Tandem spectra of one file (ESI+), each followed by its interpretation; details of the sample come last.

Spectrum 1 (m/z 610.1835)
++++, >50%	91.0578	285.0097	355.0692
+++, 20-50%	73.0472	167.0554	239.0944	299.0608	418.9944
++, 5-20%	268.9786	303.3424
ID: Reads as siloxane background ion. Estimated probability 0.95. RT = 2.8 min

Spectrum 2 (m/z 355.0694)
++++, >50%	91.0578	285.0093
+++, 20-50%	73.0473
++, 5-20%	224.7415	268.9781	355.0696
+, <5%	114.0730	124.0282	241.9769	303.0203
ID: Reads as siloxane background ion. Estimated probability 0.95. RT = 2.8 min

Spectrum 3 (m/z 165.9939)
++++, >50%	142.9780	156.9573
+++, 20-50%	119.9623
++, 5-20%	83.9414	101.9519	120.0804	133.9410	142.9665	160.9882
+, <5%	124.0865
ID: Reads as inorganic or metal-containing ion. Estimated probability 0.80. RT = 2.9 min

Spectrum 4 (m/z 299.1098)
++++, >50%	213.0729 [C8H14NaO5+ (C4H6O2 lost)]	299.1093 [C12H20NaO7+ (precursor)]
+++, 20-50%	195.0622 [C8H12NaO4+ (C4H8O3 lost)]	283.0292	285.0279
++, 5-20%	190.0787	268.9979
ID: Tentatively 3R-[3R-(3R-Hydroxybutyryloxy)-butyryloxy)buteric acid, CC(O)CC(=O)OC(C)CC(=O)OC(C)CC(=O)O (C12H20O7, [M+Na]+). Estimated probability 0.54. RT = 2.9 min.
Structure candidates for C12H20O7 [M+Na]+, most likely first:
- 3R-[3R-(3R-Hydroxybutyryloxy)-butyryloxy)buteric acid, CC(O)CC(=O)OC(C)CC(=O)OC(C)CC(=O)O (54%)
- not listed (46%)

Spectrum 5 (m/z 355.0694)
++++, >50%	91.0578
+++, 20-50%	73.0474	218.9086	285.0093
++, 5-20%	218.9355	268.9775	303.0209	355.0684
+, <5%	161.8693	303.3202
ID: Reads as siloxane background ion. Estimated probability 0.95. RT = 2.9 min

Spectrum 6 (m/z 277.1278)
++++, >50%	69.0341 [C4H5O+]	87.0445 [C4H7O2+ (C8H14O5 lost)]
+++, 20-50%	105.0547 [C4H9O3+ (C8H12O4 lost)]	219.0917
++, 5-20%	235.1688
ID: [M+H]+ of C12H20O7, probably 3R-[3R-(3R-Hydroxybutyryloxy)-butyryloxy)buteric acid, CC(O)CC(=O)OC(C)CC(=O)OC(C)CC(=O)O. Estimated probability 0.70. RT = 2.9 min.
Structure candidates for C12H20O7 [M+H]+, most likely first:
- 3R-[3R-(3R-Hydroxybutyryloxy)-butyryloxy)buteric acid, CC(O)CC(=O)OC(C)CC(=O)OC(C)CC(=O)O (70%)
- not listed (30%)

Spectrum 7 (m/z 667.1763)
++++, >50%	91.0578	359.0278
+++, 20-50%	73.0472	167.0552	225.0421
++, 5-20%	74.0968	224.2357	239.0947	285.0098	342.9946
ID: Reads as siloxane background ion. Estimated probability 0.95. RT = 2.9 min

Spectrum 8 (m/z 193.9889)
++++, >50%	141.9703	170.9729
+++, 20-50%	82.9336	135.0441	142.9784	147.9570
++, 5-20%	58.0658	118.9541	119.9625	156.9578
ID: Reads as inorganic or metal-containing ion. Estimated probability 0.80. RT = 2.9 min

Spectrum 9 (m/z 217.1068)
++++, >50%	111.0445 [C6H7O2+ (C4H10O3 lost)]	155.0703 [C8H11O3+ (C2H6O2 lost)]	173.0807 [C8H13O4+ (C2H4O lost)]
+++, 20-50%	83.0493 [C5H7O+ (C5H10O4 lost)]	217.1061 [C10H17O5+ (precursor)]
++, 5-20%	55.0549 [C4H7+ (C6H10O5 lost)]	89.0601 [C4H9O2+ (C6H8O3 lost)]	101.0596 [C5H9O2+ (C5H8O3 lost)]	129.0541 [C6H9O3+ (C4H8O2 lost)]	199.0950
ID: Tentatively Lactone G (AA-DEG), O=C1CCCCC(=O)OCCOCCO1 (C10H16O5, [M+H]+). Estimated probability 0.61. RT = 2.9 min.
Structure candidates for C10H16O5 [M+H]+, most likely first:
- Lactone G (AA-DEG), O=C1CCCCC(=O)OCCOCCO1 (61%)
- not listed (39%)

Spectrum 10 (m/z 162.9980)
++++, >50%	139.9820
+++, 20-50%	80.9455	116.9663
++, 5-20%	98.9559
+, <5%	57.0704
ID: Reads as inorganic or metal-containing ion. Estimated probability 0.80. RT = 2.9 min

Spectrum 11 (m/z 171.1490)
++++, >50%	72.0449 [C3H6NO+ (C6H13N lost)]	89.0713 [C3H9N2O+ (C6H10 lost)]	171.1491 [C9H19N2O+ (precursor)]
+++, 20-50%	83.0860 [C6H11+ (C3H8N2O lost)]
++, 5-20%	55.0548 [C4H7+ (C5H12N2O lost)]	141.9702
+, <5%	69.0704	82.9339	142.9777	147.9569
ID: Likely formula C9H18N2O ([M+H]+, ion C9H19N2O+). Estimated probability 0.89. RT = 2.9 min.
Structure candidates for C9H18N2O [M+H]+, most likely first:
- 3-Cyclohexyl-1,1-dimethylurea, CN(C)C(=O)NC1CCCCC1 (28%)
- not listed (72%)

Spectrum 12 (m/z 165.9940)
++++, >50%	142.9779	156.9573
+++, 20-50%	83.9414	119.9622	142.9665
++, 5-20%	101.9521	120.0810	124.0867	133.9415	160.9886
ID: Reads as inorganic or metal-containing ion. Estimated probability 0.80. RT = 2.9 min

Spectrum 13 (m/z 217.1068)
++++, >50%	111.0443 [C6H7O2+ (C4H10O3 lost)]	155.0702 [C8H11O3+ (C2H6O2 lost)]	173.0806 [C8H13O4+ (C2H4O lost)]
+++, 20-50%	83.0498 [C5H7O+ (C5H10O4 lost)]	101.0599 [C5H9O2+ (C5H8O3 lost)]	217.1059 [C10H17O5+ (precursor)]
++, 5-20%	55.0548 [C4H7+ (C6H10O5 lost)]	89.0600 [C4H9O2+ (C6H8O3 lost)]	127.0752 [C7H11O2+ (C3H6O3 lost)]	129.0542 [C6H9O3+ (C4H8O2 lost)]
ID: Tentatively Lactone G (AA-DEG), O=C1CCCCC(=O)OCCOCCO1 (C10H16O5, [M+H]+). Estimated probability 0.61. RT = 2.8 min.
Structure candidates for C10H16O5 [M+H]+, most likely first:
- Lactone G (AA-DEG), O=C1CCCCC(=O)OCCOCCO1 (61%)
- not listed (39%)

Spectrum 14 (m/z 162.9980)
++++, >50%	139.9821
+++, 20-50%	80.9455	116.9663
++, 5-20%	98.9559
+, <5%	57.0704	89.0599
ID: Reads as inorganic or metal-containing ion. Estimated probability 0.80. RT = 2.8 min

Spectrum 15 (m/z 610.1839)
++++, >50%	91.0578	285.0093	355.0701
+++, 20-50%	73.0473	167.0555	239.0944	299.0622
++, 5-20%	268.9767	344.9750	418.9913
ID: Reads as siloxane background ion. Estimated probability 0.95. RT = 2.9 min

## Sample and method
Acquired on: Q Exactive HF
Study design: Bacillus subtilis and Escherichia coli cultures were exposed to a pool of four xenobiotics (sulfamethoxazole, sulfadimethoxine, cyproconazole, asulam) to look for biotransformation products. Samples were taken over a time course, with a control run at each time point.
Sample: method: Q Exactive HF; run type: blank
Data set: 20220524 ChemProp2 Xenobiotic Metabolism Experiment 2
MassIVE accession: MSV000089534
